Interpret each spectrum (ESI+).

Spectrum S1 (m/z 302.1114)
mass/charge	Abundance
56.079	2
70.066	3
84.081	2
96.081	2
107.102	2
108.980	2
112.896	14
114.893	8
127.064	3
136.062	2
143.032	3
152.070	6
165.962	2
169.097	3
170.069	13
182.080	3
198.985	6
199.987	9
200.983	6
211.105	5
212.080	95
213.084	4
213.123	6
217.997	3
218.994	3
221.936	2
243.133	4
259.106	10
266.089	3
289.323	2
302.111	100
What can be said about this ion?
Neutral losses: HNCO to 259.106, C5H8O4 to 170.069. Observed at 0.3 min.

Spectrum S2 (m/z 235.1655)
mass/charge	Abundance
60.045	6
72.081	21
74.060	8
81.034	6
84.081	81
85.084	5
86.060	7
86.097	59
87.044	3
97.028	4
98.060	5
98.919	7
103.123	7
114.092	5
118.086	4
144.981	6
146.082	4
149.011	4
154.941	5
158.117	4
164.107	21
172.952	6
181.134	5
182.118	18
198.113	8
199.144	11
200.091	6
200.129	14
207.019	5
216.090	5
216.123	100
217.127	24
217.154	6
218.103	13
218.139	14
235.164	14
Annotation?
Tentative composition C10H23N2O4+. Observed at 0.3 min.
Peak formulas, by exact mass: 60.045 = C2H6NO+ | 72.081 = C4H10N+ | 74.060 = C3H8NO+ | 81.034 = C5H5O+ | 84.081 = C5H10N+ | 86.060 = C4H8NO+ | 86.097 = C5H12N+ | 98.060 = C5H8NO+ | 103.123 = C5H15N2+ | 114.092 = C6H12NO+ | 118.086 = C5H12NO2+ | 164.107 = C10H14NO+ (H9NO3 lost) | 181.134 = C10H17N2O+ (3 H2O lost) | 182.118 = C10H16NO2+ (2 H2O + NH3 lost) | 199.144 = C10H19N2O2+ (2 H2O lost) | 200.129 = C10H18NO3+ (H2O + NH3 lost) | 217.154 = C10H21N2O3+ (H2O lost) | 218.139 = C10H20NO4+ (NH3 lost) | 235.164 = precursor

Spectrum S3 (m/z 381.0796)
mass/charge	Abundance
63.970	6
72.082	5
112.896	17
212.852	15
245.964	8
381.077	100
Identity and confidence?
Reads as inorganic or metal-containing ion. Observed at 0.3 min.

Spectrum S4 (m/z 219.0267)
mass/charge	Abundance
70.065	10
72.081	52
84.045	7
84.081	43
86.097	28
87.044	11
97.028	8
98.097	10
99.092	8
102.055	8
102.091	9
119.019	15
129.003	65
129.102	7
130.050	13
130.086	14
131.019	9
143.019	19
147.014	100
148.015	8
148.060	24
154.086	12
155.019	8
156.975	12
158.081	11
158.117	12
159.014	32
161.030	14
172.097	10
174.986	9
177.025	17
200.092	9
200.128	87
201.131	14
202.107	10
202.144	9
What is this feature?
Low-mass fragments fit 130.050 C5H8NO3+, 102.055 C4H8NO2+, 97.028 C5H5O2+, 84.045 C4H6NO+, 70.065 C4H8N+. Observed at 0.3 min.

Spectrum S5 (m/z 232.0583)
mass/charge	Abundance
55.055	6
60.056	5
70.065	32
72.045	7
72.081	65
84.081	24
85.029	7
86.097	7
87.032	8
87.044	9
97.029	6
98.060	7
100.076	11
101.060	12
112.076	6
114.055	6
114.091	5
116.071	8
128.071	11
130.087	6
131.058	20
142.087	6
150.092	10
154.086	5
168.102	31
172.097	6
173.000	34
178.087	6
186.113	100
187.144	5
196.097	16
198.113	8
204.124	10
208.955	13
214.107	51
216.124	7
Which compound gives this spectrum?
Tentative composition C10H11NNaO4+. Another ion of the same compound would help confirm this. Observed at 0.3 min.

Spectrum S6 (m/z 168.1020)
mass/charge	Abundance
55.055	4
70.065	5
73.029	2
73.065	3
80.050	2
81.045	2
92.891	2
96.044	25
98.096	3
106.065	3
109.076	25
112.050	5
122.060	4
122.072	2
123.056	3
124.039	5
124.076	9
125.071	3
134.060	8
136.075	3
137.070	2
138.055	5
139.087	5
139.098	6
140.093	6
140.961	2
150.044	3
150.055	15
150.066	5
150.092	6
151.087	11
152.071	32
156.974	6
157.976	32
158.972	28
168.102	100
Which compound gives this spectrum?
Composition C9H14NO2+; not identified further. May be an in-source fragment. Observed at 0.3 min.

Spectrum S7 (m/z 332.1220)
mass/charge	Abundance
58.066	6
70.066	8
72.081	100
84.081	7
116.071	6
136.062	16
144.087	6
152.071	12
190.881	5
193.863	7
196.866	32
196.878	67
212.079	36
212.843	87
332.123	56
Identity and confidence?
Low-mass fragments fit 152.071 C8H10NO2+, 136.062 C5H6N5+, 116.071 C5H10NO2+, 84.081 C5H10N+, 72.081 C4H10N+, 70.066 C4H8N+, 58.066 C3H8N+. Often a marker: 136.062 (protonated adenine); isomers are possible. Observed at 0.3 min.

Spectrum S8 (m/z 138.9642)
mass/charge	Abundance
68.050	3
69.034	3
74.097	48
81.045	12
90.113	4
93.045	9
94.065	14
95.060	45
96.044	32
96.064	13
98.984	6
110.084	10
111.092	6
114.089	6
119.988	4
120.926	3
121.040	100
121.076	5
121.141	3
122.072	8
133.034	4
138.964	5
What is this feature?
No confident match or formula. Observed at 0.3 min.

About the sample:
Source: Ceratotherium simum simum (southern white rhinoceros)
Instrument: Q Exactive
Material: feces
Health: healthy
Method: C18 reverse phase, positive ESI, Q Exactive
Latitude and longitude as deposited: 32.88 N, 117.23 W
Sex: female
Setting: zoo
Extract: methanol-water (1:1)
Dataset: SD Zoo - Rhino fecal samples 2019
Keywords: Rhino, fecal
